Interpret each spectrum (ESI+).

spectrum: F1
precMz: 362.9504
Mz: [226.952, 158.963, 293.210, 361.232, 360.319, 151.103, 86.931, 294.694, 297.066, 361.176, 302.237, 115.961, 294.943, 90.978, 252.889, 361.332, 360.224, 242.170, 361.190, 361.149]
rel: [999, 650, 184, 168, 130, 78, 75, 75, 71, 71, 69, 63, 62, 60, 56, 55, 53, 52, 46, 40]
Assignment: Reads as inorganic or metal-containing ion. Estimated probability 0.80. Eluted at 646 s.

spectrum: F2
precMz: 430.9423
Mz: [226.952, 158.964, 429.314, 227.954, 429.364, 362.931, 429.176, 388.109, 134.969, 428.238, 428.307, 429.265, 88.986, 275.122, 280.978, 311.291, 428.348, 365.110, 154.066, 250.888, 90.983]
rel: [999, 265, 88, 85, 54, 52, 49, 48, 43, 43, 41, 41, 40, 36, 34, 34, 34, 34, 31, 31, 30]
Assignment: Reads as inorganic or metal-containing ion. Estimated probability 0.80. Eluted at 643 s.

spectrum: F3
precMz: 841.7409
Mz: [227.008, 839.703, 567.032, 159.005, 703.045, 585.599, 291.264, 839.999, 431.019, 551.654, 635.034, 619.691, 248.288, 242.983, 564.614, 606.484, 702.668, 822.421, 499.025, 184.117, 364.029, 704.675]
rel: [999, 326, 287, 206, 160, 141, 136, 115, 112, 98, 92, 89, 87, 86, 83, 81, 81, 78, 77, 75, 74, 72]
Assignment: Ion formula probably C50H98NO8+. What was isolated is the M+1 isotope of that ion. Eluted at 687 s.

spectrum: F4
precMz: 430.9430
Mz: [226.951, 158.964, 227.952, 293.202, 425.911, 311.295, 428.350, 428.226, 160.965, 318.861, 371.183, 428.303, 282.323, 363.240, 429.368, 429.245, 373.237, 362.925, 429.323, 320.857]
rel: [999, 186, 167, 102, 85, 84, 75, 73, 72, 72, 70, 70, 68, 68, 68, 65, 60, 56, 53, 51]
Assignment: Reads as inorganic or metal-containing ion. This scan alone may not settle the call. Estimated probability 0.70. Eluted at 674 s.

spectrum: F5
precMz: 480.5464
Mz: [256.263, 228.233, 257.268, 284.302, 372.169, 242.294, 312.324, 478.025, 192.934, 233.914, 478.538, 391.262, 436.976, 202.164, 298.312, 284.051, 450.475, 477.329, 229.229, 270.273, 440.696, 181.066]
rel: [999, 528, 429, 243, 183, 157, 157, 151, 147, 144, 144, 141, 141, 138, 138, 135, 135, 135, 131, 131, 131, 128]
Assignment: Ion formula probably C33H70N+. This scan alone may not settle the call. Eluted at 699 s.

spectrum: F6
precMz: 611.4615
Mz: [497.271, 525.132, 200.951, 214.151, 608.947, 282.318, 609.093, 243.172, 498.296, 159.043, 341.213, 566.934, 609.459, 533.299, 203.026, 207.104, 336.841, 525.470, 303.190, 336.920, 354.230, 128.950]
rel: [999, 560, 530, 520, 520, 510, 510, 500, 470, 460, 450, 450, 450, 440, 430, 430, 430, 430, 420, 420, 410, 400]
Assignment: Ion formula probably C39H63O5+. This scan alone may not settle the call. Eluted at 634 s.

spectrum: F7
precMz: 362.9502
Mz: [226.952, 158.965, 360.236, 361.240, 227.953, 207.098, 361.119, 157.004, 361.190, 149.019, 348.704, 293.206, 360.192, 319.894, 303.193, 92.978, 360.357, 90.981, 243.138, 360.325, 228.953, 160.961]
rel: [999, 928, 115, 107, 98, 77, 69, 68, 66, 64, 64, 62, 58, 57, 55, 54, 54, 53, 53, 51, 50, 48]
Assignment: Reads as inorganic or metal-containing ion. Estimated probability 0.80. Eluted at 644 s.

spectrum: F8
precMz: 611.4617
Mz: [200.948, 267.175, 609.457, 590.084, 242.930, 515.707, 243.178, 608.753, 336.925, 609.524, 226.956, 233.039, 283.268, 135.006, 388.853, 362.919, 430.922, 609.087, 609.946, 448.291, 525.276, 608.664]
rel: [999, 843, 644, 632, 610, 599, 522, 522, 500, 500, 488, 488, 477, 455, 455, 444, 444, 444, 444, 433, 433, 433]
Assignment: Ion formula probably C39H63O5+. This scan alone may not settle the call. Eluted at 636 s.

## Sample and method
Organism: Cyanobacteria
Acquired on: maXis
Preparation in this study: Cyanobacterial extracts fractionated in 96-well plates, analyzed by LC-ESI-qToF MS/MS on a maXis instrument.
Method: LC-ESI-qToF MS/MS, maXis
Title: Cyanobacteria
